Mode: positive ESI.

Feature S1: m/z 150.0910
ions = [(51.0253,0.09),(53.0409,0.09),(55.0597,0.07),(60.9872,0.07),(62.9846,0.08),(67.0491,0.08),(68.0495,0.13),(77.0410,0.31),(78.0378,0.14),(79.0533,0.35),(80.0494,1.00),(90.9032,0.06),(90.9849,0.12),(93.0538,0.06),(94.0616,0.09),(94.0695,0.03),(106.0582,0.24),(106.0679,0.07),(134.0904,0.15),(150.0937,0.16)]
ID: Likely formula C9H11NO ([M+H]+, ion C9H12NO+). Confidence 0.87. Eluted at 13.1 min.
Ranked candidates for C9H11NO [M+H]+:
5,6,7,8-tetrahydro-1H-cyclohepta[b]pyrrol-4-one, O=C1CCCCc2[nH]ccc21 17%
(3-cyclopropyl-4-pyridinyl)methanol, OCc1ccncc1C1CC1 4%
none of these 79%
Peak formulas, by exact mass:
68.0495 = C4H6N+ (C5H6O lost)
79.0533 = C6H7+ (C3H5NO lost)
80.0494 = C5H6N+ (C4H6O lost)

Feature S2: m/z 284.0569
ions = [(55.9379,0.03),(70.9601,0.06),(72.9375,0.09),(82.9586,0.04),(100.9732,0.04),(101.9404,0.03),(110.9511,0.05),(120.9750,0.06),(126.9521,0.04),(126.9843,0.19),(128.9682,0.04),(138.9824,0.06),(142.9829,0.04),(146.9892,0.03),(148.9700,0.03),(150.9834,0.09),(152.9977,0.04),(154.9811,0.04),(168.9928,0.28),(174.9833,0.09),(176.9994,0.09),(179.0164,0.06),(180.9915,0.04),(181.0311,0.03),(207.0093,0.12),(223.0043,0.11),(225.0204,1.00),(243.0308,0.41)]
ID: Ranked ion formulas (unconfirmed): C10H13F3NO3S+ (score 0.36, explains 85%). Eluted at 13.1 min.

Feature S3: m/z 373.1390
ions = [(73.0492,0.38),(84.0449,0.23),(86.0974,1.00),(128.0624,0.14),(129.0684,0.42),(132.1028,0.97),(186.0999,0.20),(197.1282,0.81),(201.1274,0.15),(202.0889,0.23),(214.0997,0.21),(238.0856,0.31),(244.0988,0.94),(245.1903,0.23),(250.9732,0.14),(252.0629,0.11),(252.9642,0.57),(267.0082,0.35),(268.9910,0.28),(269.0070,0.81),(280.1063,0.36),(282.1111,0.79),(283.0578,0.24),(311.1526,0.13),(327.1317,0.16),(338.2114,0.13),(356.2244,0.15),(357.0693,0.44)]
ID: Precursor loses C5H7NO3 to 244.0988. By mass alone: 132.1028 C6H14NO2+, 86.0974 C5H12N+, 84.0449 C4H6NO+. Eluted at 13.0 min.

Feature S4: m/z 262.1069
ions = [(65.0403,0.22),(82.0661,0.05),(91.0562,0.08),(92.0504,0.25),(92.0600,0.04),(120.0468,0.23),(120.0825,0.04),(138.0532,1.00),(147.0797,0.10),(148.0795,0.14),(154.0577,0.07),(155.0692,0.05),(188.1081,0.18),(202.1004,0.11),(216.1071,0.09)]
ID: Best ion formula, uncertain: C14H16NO4+. The call may need more than this one scan. Eluted at 13.0 min.

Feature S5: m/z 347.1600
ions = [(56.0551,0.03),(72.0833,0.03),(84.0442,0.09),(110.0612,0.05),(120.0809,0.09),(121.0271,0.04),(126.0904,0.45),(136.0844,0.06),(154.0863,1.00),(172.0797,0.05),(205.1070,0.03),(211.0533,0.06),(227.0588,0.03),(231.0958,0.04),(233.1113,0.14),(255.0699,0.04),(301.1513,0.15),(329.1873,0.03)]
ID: Likely formula C18H22N2O5 ([M+H]+, ion C18H23N2O5+). Confidence 0.81. Eluted at 13.1 min.
Peak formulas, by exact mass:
84.0442 = C4H6NO+
110.0612 = C6H8NO+
120.0809 = C8H10N+
126.0904 = C7H12NO+
154.0863 = C8H12NO2+

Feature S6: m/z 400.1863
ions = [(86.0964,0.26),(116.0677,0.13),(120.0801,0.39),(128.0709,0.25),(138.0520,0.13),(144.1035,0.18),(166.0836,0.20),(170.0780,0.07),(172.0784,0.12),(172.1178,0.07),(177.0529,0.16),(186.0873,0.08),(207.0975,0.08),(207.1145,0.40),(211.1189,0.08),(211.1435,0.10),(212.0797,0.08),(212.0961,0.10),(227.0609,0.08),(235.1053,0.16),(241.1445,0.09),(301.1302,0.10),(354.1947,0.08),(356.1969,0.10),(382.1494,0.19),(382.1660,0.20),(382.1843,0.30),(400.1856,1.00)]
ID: Best ion formula, uncertain: C21H26N3O5+. Confidence 0.57. Eluted at 13.1 min.
Ranked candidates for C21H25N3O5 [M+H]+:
Ser-Phe-Phe, NC(CO)C(=O)NC(Cc1ccccc1)C(=O)NC(Cc1ccccc1)C(=O)O 29%
Ala-Tyr-Phe, CC(N)C(=O)NC(Cc1ccc(O)cc1)C(=O)NC(Cc1ccccc1)C(=O)O 7%
NCC(O)C(=O)NC(Cc1ccccc1)C(=O)NC(Cc1ccccc1)C(=O)O 7%
none of these 57%
Peak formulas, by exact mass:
86.0964 = C5H12N+
120.0801 = C8H10N+
128.0709 = C6H10NO2+
170.0780 = C3H12N3O5+
186.0873 = C7H12N3O3+
207.0975 = C7H15N2O5+
207.1145 = C11H15N2O2+
211.1435 = C11H19N2O2+
241.1445 = C13H21O4+
356.1969 = C20H26N3O3+ (CO2 lost)
400.1856 = precursor

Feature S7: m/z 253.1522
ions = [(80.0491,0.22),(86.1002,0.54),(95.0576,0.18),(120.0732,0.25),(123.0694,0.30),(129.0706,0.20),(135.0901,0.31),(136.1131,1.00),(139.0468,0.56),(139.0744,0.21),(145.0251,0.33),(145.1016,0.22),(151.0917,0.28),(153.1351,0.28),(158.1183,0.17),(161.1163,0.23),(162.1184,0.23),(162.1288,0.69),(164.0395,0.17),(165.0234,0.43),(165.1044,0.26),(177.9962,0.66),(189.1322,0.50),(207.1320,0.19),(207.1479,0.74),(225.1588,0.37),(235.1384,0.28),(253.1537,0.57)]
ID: Precursor loses CO to 225.1588, CH2O2 to 207.1479. Ranked ion formulas (unconfirmed): C13H21N2O3+ (score 0.29, explains 38%). Eluted at 13.1 min.

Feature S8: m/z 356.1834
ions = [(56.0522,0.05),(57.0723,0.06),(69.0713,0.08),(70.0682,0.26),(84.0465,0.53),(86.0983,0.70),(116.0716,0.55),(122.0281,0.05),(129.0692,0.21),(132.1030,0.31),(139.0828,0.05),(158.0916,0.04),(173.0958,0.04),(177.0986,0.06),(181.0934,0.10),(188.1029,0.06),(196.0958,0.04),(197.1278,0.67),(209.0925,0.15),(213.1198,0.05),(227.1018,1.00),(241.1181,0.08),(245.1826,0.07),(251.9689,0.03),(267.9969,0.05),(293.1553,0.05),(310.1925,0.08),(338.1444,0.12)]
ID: Best ion formula, uncertain: C16H26N3O6+. This scan alone may not settle the call. Confidence 0.70. Eluted at 13.1 min.
Peak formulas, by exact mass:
116.0716 = C5H10NO2+
129.0692 = C10H9+
132.1030 = C6H14NO2+
158.0916 = C6H12N3O2+
173.0958 = C12H13O+
188.1029 = C7H14N3O3+
196.0958 = C10H14NO3+
197.1278 = C10H17N2O2+
209.0925 = C10H13N2O3+
227.1018 = C10H15N2O4+
241.1181 = C11H17N2O4+

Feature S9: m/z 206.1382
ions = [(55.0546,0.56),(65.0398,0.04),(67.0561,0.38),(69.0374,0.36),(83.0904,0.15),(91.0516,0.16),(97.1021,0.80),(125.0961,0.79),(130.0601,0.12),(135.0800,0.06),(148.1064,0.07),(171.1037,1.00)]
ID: By mass alone: 97.1021 C7H13+, 55.0546 C4H7+. Eluted at 13.1 min.

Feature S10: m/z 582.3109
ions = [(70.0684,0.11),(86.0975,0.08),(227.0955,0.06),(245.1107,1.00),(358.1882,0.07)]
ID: Likely formula C27H43N5O9 ([M+H]+, ion C27H44N5O9+). Confidence 0.90. Eluted at 13.0 min.
Peak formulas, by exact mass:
86.0975 = C5H12N+
245.1107 = C5H17N4O7+

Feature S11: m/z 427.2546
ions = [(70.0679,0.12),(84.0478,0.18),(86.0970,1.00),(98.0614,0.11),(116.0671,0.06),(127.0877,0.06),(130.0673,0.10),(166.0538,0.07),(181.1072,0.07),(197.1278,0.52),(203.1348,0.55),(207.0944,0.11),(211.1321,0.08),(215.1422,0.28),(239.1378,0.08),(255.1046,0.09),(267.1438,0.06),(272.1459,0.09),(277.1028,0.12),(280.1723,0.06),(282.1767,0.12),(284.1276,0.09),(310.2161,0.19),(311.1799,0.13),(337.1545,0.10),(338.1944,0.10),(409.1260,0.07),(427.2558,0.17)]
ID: Best ion formula, uncertain: C20H35N4O6+. Confidence 0.60. Eluted at 13.0 min.
Peak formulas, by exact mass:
86.0970 = C5H12N+
127.0877 = C6H11N2O+
197.1278 = C10H17N2O2+
211.1321 = C12H19O3+
215.1422 = C15H19O+
239.1378 = C12H19N2O3+
267.1438 = C12H19N4O3+
284.1276 = C17H18NO3+
338.1944 = C18H28NO5+ (C2H7N3O lost)
427.2558 = precursor

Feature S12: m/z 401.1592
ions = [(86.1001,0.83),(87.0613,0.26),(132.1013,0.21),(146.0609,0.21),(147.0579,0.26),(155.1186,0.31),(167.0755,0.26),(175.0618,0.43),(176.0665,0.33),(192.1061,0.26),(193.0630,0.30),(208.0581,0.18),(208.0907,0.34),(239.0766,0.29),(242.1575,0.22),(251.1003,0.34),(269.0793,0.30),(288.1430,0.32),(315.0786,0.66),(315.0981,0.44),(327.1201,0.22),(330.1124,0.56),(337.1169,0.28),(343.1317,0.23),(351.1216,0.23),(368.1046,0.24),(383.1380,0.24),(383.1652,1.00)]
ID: No annotation. Eluted at 13.0 min.

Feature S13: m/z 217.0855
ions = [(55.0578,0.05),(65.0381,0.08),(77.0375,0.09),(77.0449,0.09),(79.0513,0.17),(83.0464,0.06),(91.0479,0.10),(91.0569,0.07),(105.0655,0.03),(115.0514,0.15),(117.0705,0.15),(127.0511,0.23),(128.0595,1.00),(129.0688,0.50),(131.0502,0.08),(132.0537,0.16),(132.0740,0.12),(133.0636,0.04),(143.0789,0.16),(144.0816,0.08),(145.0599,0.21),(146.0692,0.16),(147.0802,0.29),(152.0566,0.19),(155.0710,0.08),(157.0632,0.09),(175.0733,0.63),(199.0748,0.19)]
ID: Likely formula C13H12O3 ([M+H]+, ion C13H13O3+). Much of the strong signal is not assigned to this ion. Eluted at 13.0 min.

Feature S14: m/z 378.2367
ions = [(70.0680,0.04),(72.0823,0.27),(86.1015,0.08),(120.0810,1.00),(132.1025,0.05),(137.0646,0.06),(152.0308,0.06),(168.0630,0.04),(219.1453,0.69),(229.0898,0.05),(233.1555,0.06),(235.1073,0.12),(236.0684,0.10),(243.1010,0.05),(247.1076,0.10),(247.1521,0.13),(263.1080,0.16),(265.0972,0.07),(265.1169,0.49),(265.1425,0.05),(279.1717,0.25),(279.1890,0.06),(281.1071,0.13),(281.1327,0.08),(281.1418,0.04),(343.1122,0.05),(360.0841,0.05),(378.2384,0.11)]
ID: Likely formula C20H31N3O4 ([M+H]+, ion C20H32N3O4+). Confidence 0.72. Eluted at 13.0 min.
Ranked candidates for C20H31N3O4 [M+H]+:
Val-Phe-Leu, CC(C)CC(NC(=O)C(Cc1ccccc1)NC(=O)C(N)C(C)C)C(=O)O 18%
Val-Phe-Ile, CCC(C)C(NC(=O)C(Cc1ccccc1)NC(=O)C(N)C(C)C)C(=O)O 11%
Phe-Val-Leu, CC(C)CC(NC(=O)C(NC(=O)C(N)Cc1ccccc1)C(C)C)C(=O)O 7%
Phe-Val-Ile, CCC(C)C(NC(=O)C(NC(=O)C(N)Cc1ccccc1)C(C)C)C(=O)O 6%
none of these 58%
Peak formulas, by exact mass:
120.0810 = C8H10N+
132.1025 = C6H14NO2+
233.1555 = C15H21O2+
235.1073 = C12H15N2O3+
236.0684 = C10H10N3O4+
247.1076 = C13H15N2O3+
265.1169 = C13H17N2O4+
265.1425 = C15H21O4+
279.1717 = C15H23N2O3+ (C5H9NO lost)
378.2384 = precursor

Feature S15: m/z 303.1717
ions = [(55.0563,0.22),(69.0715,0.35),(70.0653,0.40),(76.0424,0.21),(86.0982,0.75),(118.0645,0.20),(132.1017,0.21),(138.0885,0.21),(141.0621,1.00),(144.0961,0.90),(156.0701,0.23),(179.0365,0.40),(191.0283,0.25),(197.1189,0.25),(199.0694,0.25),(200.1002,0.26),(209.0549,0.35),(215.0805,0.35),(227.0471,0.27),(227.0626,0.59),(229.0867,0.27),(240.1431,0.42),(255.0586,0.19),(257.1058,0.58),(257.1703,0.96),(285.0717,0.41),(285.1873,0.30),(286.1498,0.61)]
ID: By mass alone: 70.0653 C4H8N+. Eluted at 13.1 min.

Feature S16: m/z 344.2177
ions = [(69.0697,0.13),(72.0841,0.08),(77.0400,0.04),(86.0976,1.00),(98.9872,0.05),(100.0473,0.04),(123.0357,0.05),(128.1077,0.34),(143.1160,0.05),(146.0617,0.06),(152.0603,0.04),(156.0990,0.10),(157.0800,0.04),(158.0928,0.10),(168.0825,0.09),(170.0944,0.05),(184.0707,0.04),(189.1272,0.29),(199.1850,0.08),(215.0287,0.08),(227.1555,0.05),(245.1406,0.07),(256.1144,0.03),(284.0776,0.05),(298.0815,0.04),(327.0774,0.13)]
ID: Best ion formula, uncertain: C16H30N3O5+. Confidence 0.65. Eluted at 13.0 min.
Peak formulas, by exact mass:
69.0697 = C5H9+
86.0976 = C5H12N+
128.1077 = C7H14NO+
158.0928 = C6H12N3O2+
184.0707 = C7H10N3O3+
189.1272 = C13H17O+
227.1555 = C15H19N2+

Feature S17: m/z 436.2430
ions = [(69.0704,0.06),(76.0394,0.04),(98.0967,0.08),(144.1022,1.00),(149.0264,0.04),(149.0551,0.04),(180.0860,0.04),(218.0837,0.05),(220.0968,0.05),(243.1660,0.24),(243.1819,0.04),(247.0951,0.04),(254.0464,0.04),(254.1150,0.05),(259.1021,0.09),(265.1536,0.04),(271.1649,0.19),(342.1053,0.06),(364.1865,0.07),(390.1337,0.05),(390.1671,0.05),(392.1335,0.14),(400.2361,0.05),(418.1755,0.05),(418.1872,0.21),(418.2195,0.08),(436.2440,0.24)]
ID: Best ion formula, uncertain: C22H34N3O6+. Confidence 0.54. Eluted at 13.1 min.
Peak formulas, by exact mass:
69.0704 = C5H9+
76.0394 = C2H6NO2+
98.0967 = C6H12N+
144.1022 = C7H14NO2+
180.0860 = C6H14NO5+
220.0968 = C12H14NO3+
271.1649 = C13H23N2O4+
364.1865 = C18H26N3O5+ (C4H8O lost)
436.2440 = precursor

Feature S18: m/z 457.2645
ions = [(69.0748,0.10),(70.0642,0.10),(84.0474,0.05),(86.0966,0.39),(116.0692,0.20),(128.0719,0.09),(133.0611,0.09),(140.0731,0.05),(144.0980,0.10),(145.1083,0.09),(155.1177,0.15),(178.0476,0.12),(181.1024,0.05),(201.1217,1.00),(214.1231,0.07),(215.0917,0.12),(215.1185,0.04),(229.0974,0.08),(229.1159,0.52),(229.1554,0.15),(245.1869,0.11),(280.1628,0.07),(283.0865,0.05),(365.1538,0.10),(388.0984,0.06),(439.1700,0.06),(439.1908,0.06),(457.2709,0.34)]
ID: Best ion formula, uncertain: C21H37N4O7+. Confidence 0.57. Eluted at 13.0 min.
Peak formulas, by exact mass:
70.0642 = C4H8N+
86.0966 = C5H12N+
128.0719 = C6H10NO2+
133.0611 = C4H9N2O3+
145.1083 = C5H13N4O+
155.1177 = C8H15N2O+
181.1024 = C14H13+
214.1231 = C14H16NO+
215.1185 = C13H15N2O+
229.0974 = C13H13N2O2+
229.1159 = C5H17N4O6+
229.1554 = C11H21N2O3+
245.1869 = C12H25N2O3+
457.2709 = precursor

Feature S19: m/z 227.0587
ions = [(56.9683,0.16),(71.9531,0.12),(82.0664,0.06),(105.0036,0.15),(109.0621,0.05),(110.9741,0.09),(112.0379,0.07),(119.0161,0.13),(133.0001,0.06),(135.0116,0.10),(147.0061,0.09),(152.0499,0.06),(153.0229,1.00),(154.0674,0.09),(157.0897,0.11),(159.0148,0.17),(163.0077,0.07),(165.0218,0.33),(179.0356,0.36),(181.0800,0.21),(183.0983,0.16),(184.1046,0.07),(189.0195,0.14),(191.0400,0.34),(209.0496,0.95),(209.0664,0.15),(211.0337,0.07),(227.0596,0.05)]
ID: [M+H]+ of C8H10N4O2S; best candidate, uncertain: OCC(O)CSc1ncnc2[nH]cnc12. Confidence 0.51. Eluted at 13.1 min.
Ranked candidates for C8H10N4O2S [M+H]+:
OCC(O)CSc1ncnc2[nH]cnc12 51%
none of these 49%
Peak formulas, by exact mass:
82.0664 = C5H8N+
119.0161 = C4H7O2S+
153.0229 = C5H5N4S+ (C3H6O2 lost)
165.0218 = C6H5N4S+ (C2H6O2 lost)
191.0400 = C8H7N4S+ (2 H2O lost)
209.0496 = C8H9N4OS+ (H2O lost)
227.0596 = precursor

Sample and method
Source given for the study: vinegar
Mass spectrometer: Agilent 5977B,  TripleTOF5600
Run details: material: commercial vinegar
Project: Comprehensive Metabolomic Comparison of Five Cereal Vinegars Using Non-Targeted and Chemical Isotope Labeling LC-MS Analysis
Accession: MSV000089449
